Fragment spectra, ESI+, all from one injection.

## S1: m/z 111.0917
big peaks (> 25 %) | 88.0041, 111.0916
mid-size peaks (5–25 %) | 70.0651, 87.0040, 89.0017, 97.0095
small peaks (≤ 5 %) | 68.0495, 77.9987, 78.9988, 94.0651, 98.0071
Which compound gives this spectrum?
Ion formula C6H11N2+; adduct and structure open. A better scan would help confirm this. RT = 1.0 min

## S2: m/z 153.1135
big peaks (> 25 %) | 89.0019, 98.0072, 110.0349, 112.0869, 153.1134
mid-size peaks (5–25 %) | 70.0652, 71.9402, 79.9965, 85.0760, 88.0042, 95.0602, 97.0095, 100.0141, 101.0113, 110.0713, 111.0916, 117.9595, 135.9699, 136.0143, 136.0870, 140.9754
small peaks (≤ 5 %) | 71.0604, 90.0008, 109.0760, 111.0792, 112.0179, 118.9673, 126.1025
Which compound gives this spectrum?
Ion formula probably C7H13N4+. Some main peaks are unassigned, so the spectrum may be mixed. RT = 1.0 min

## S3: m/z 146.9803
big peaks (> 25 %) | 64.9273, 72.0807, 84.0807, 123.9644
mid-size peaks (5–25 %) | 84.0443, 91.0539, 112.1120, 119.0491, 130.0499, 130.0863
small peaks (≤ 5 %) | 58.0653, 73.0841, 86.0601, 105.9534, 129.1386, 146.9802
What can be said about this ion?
Reads as inorganic or metal-containing ion. A better scan would help confirm this. RT = 1.0 min

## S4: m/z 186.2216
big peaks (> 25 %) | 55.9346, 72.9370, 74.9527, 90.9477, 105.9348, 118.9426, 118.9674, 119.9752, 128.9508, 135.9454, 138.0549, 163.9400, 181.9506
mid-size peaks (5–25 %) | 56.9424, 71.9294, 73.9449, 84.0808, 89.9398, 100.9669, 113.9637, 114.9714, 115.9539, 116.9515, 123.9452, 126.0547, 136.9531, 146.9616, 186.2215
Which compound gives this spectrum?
Ion formula probably C12H28N+. This spectrum alone may not be enough to confirm it. Some main peaks are unassigned, so the spectrum may be mixed. RT = 1.0 min

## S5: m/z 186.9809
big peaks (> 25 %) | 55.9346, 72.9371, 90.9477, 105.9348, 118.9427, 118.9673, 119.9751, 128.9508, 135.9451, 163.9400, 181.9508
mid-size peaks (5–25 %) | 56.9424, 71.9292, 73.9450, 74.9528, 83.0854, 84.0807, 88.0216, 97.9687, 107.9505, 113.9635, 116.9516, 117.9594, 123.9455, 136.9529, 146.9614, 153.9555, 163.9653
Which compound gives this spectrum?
Reads as inorganic or metal-containing ion. RT = 1.1 min

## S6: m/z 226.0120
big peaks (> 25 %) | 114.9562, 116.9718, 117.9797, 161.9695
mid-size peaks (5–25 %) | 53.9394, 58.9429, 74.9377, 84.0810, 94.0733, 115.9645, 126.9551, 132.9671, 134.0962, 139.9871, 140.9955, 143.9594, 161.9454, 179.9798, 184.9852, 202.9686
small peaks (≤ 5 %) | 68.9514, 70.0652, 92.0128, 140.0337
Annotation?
Reads as inorganic or metal-containing ion. RT = 1.1 min

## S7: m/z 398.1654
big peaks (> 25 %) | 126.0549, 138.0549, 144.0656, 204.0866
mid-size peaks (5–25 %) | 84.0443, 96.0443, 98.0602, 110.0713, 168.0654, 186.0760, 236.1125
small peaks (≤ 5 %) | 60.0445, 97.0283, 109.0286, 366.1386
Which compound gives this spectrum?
[M+H]+ of C15H27NO11; a weak lead is COC1C(O)C(CO)OC(OC2C(O)C(CO)OC(O)C2NC(C)=O)C1O or something close to it. RT = 1.1 min.
Annotated peaks: 84.0443 C4H6NO+; 96.0443 C5H6NO+; 98.0602 C5H8NO+; 126.0549 C6H8NO2+; 138.0549 C7H8NO2+; 144.0656 C6H10NO3+; 168.0654 C8H10NO3+; 186.0760 C8H12NO4+; 204.0866 C8H14NO5+; 236.1125 C9H18NO6+; 366.1386 C14H24NO10+ loss of CH4O

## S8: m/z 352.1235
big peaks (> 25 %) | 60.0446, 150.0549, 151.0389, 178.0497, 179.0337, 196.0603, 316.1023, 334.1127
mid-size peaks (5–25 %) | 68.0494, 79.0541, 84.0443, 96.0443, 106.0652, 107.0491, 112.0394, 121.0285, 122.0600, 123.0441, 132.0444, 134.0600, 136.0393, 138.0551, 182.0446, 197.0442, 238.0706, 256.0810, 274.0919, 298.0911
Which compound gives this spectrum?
[M+H]+ of C13H21NO10; a weak lead is N-Acetyl-9-O-acetylneuraminic acid, CC(=O)NC1C(O)CC(O)(C(=O)O)OC1C(O)C(O)COC(C)=O or something close to it. Likely class: Organooxygen compounds. RT = 1.1 min.
Chance of each structure for C13H21NO10 [M+H]+: N-Acetyl-9-O-acetylneuraminic acid, CC(=O)NC1C(O)CC(O)(C(=O)O)OC1C(O)C(O)COC(C)=O, p=38%; 7-O-Acetyl-N-acetylneuraminic acid, CC(=O)NC1C(O)CC(O)(C(=O)O)OC1C(OC(C)=O)C(O)CO, p=7%; CC(=O)OCC(O)C(O)C1OC(O)(C(=O)O)CC(O)(C(C)=O)C1N, p=4%; CC(=O)NC1C(OC(C)=O)CC(O)(C(=O)O)OC1C(O)C(O)CO, p=4%; none of these, p=47%
Annotated peaks: 60.0446 C2H6NO+; 68.0494 C4H6N+; 79.0541 C6H7+; 84.0443 C4H6NO+; 96.0443 C5H6NO+; 106.0652 C7H8N+; 107.0491 C7H7O+; 112.0394 C5H6NO2+; 121.0285 C7H5O2+; 122.0600 C7H8NO+; 123.0441 C7H7O2+; 132.0444 C8H6NO+; 134.0600 C8H8NO+; 136.0393 C7H6NO2+; 138.0551 C7H8NO2+; 150.0549 C8H8NO2+; 151.0389 C8H7O3+; 178.0497 C9H8NO3+; 179.0337 C9H7O4+; 182.0446 C8H8NO4+; 238.0706 C11H12NO5+; 256.0810 C11H14NO6+ loss of C2H8O4; 274.0919 C11H16NO7+ loss of C2H6O3; 298.0911 C13H16NO7+ loss of 3 H2O; 316.1023 C13H18NO8+ loss of 2 H2O; 334.1127 C13H20NO9+ loss of H2O

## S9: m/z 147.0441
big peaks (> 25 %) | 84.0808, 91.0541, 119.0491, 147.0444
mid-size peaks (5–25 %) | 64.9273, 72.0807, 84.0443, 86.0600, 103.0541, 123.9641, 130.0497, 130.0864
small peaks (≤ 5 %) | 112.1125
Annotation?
Mass differences fit CO to 119.0491. Fragments with one fitting formula: 103.0541 C8H7+, 91.0541 C7H7+, 86.0600 C4H8NO+, 84.0808 C5H10N+, 84.0443 C4H6NO+, 72.0807 C4H10N+. RT = 1.1 min

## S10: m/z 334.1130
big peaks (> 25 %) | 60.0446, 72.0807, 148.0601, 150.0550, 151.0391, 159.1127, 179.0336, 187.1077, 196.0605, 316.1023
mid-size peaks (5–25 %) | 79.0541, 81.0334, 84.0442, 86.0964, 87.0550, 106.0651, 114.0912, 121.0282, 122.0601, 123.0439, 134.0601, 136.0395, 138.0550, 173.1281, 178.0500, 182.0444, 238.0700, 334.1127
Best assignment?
Ion formula probably C13H20NO9+. RT = 1.1 min.
Chance of each structure: 5-N-Acetyl-9-O-acetyl-2-deoxy-2,3-didehydro-neuraminic acid, CC(=O)NC1C(O)C=C(C(=O)O)OC1C(O)C(O)COC(C)=O as [M+H]+, p=18%; N-Acetyl-9-O-acetylneuraminic acid, CC(=O)NC1C(O)CC(O)(C(=O)O)OC1C(O)C(O)COC(C)=O as [M+H-H2O]+, p=9%; CC(=O)NC1C(O)CC2(O)OC1C(C(O)COC(C)=O)OC2=O as [M+H]+, p=7%; C#CCC(=O)NC1C(O)CC(O)(C(=O)O)OC1C(O)C(O)CO as [M+H]+, p=4%; none of these, p=62%
Annotated peaks: 60.0446 C2H6NO+; 72.0807 C4H10N+; 79.0541 C6H7+; 81.0334 C5H5O+; 84.0442 C4H6NO+; 86.0964 C5H12N+; 106.0651 C7H8N+; 114.0912 C6H12NO+; 121.0282 C7H5O2+; 122.0601 C7H8NO+; 123.0439 C7H7O2+; 134.0601 C8H8NO+; 136.0395 C7H6NO2+; 138.0550 C7H8NO2+; 148.0601 C5H10NO4+; 150.0550 C8H8NO2+; 151.0391 C8H7O3+; 178.0500 C9H8NO3+; 179.0336 C9H7O4+; 182.0444 C8H8NO4+; 196.0605 C9H10NO4+; 238.0700 C11H12NO5+ loss of C2H8O4; 316.1023 C13H18NO8+ loss of H2O; 334.1127 precursor

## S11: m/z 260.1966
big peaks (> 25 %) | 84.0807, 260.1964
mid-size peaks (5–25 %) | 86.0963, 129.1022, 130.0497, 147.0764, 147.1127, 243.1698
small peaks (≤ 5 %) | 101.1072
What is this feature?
[M+H]+ of C12H25N3O3; a weak lead is H-Lys-Leu-OH, CC(C)CC(NC(=O)C(N)CCCCN)C(=O)O or something close to it. Likely class: Carboxylic acids and derivatives. RT = 1.1 min.
Chance of each structure for C12H25N3O3 [M+H]+: H-Lys-Leu-OH, CC(C)CC(NC(=O)C(N)CCCCN)C(=O)O, p=57%; Lysyl-Isoleucine, CCC(C)C(NC(=O)C(N)CCCCN)C(=O)O, p=4%; none of these, p=39%
Annotated peaks: 84.0807 C5H10N+; 86.0963 C5H12N+; 129.1022 C6H13N2O+; 130.0497 C5H8NO3+; 147.0764 C5H11N2O3+; 147.1127 C6H15N2O2+; 243.1698 C12H23N2O3+ loss of NH3; 260.1964 precursor

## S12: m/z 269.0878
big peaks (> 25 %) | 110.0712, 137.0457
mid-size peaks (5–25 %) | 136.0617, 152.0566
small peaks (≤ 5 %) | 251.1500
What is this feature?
[M+H]+ of C10H12N4O5, probably Inosine, O=c1nc[nH]c2c1ncn2C1OC(CO)C(O)C1O. Likely class: Purine nucleosides. RT = 1.1 min.
Chance of each structure for C10H12N4O5 [M+H]+: Inosine, O=c1nc[nH]c2c1ncn2C1OC(CO)C(O)C1O, p=85%; Allopurinol riboside, OCC1OC(n2ncc3c(O)ncnc32)C(O)C1O, p=7%; none of these, p=8%
Annotated peaks: 110.0712 C5H8N3+; 136.0617 C4H10NO4+; 137.0457 C5H5N4O+; 152.0566 C4H10NO5+

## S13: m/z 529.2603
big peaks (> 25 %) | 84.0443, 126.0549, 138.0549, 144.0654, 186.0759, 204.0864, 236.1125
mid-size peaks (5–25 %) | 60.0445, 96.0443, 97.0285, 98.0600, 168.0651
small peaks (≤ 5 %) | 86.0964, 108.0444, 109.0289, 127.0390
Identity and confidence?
Fragments with one fitting formula: 144.0654 C6H10NO3+, 84.0443 C4H6NO+, 60.0445 C2H6NO+. Candidate ion formulas, none certain: C21H41N2O13+ 0.09. RT = 1.1 min

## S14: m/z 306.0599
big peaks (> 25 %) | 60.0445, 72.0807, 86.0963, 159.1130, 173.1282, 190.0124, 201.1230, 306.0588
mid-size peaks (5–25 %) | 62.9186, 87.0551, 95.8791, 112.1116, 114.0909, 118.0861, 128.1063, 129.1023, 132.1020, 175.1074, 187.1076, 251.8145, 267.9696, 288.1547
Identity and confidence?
Ion formula probably C10H13KN5O4+. Another ion of the same compound would help confirm this. RT = 1.2 min

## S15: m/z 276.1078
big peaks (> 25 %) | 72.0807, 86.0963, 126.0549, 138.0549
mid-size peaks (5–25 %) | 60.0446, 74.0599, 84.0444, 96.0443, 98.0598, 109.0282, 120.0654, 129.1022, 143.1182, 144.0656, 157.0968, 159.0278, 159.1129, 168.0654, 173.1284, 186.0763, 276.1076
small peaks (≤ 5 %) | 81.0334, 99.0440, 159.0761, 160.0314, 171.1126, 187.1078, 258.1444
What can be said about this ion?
[M+H-H2O]+ of C11H19NO8; best candidate, uncertain: N-Acetylmuramic Acid, CC(=O)NC1C(O)OC(CO)C(O)C1OC(C)C(=O)O. Likely class: Organooxygen compounds. RT = 1.2 min.
Chance of each structure: N-Acetylmuramic Acid, CC(=O)NC1C(O)OC(CO)C(O)C1OC(C)C(=O)O as [M+H-H2O]+, p=69%; CC(O)=NC1C2OCC(O2)C(O)C1OC(C)C(=O)O as [M+H]+, p=18%; none of these, p=13%
Annotated peaks: 60.0446 C2H6NO+; 72.0807 C4H10N+; 74.0599 C3H8NO+; 84.0444 C4H6NO+; 86.0963 C5H12N+; 96.0443 C5H6NO+; 98.0598 C5H8NO+; 109.0282 C6H5O2+; 120.0654 C4H10NO3+; 126.0549 C6H8NO2+; 138.0549 C7H8NO2+; 144.0656 C6H10NO3+; 159.0278 C6H7O5+; 168.0654 C8H10NO3+; 186.0763 C8H12NO4+ loss of C3H6O3; 276.1076 precursor

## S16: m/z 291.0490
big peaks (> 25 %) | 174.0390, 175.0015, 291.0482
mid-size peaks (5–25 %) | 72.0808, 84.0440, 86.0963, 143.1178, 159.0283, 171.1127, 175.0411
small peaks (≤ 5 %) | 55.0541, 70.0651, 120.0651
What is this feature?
Ion formula probably C10H12KN4O4+. Another ion of the same compound would help confirm this. RT = 1.2 min.
Annotated peaks: 70.0651 C4H8N+; 72.0808 C4H10N+; 84.0440 C4H6NO+; 120.0651 C4H10NO3+; 291.0482 precursor

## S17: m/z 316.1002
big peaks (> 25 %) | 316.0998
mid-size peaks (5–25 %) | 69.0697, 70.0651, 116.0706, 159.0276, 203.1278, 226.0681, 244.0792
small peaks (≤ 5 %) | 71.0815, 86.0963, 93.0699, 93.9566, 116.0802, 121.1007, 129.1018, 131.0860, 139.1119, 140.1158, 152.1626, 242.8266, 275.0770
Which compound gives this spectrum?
[M+Na]+ of C11H19NO8; best candidate, uncertain: N-Acetylmuramic Acid, CC(=O)NC1C(O)OC(CO)C(O)C1OC(C)C(=O)O. Likely class: Organooxygen compounds. RT = 1.2 min.
Chance of each structure for C11H19NO8 [M+Na]+: N-Acetylmuramic Acid, CC(=O)NC1C(O)OC(CO)C(O)C1OC(C)C(=O)O, p=80%; none of these, p=20%
Annotated peaks: 69.0697 C5H9+; 70.0651 C4H8N+; 86.0963 C5H12N+; 93.0699 C7H9+; 116.0706 C5H10NO2+; 121.1007 C9H13+; 131.0860 C10H11+; 139.1119 C9H15O+; 203.1278 C10H19O4+; 226.0681 C8H13NNaO5+ loss of C3H6O3; 244.0792 C8H15NNaO6+ loss of C3H4O2; 275.0770 C11H15O8+ loss of H4NNa; 316.0998 precursor

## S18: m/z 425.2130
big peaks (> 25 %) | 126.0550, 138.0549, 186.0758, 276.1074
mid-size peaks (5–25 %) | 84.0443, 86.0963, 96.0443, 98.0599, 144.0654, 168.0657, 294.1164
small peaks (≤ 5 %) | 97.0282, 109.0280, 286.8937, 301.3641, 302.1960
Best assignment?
[M+Na]+ of C16H30N6O6; a weak lead is aspartylleucylarginine, CC(C)CC(NC(=O)C(N)CC(=O)O)C(=O)NC(CCCN=C(N)N)C(=O)O or something close to it. Likely class: Polypeptides. Another ion of the same compound would help confirm this. RT = 1.2 min.
Annotated peaks: 84.0443 C4H6NO+; 86.0963 C5H12N+; 96.0443 C5H6NO+; 97.0282 C5H5O2+; 98.0599 C5H8NO+; 126.0550 C6H8NO2+; 138.0549 C7H8NO2+; 144.0654 C6H10NO3+; 168.0657 C8H10NO3+; 276.1074 C10H15N5NaO3+; 294.1164 C10H17N5NaO4+

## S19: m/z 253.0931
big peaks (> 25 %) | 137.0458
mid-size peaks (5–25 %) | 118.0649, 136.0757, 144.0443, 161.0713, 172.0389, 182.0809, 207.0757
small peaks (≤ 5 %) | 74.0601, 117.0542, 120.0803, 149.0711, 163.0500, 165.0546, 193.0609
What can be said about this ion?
[M+H]+ of C10H12N4O4; a weak lead is Deoxyinosine, O=c1[nH]cnc2c1ncn2C1CC(O)C(CO)O1 or something close to it. Likely class: Purine nucleosides. A better scan would help confirm this. RT = 1.2 min.
Chance of each structure for C10H12N4O4 [M+H]+: Deoxyinosine, O=c1[nH]cnc2c1ncn2C1CC(O)C(CO)O1, p=23%; none of these, p=77%
Annotated peaks: 74.0601 C3H8NO+; 118.0649 C8H8N+; 136.0757 C8H10NO+; 137.0458 C5H5N4O+; 144.0443 C9H6NO+; 149.0711 C8H9N2O+; 161.0713 C9H9N2O+ loss of CH4N2O3; 163.0500 C8H7N2O2+ loss of C2H6N2O2; 182.0809 C9H12NO3+ loss of CHN3O

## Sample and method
Source: Mus musculus
Instrument: Q Exactive
Study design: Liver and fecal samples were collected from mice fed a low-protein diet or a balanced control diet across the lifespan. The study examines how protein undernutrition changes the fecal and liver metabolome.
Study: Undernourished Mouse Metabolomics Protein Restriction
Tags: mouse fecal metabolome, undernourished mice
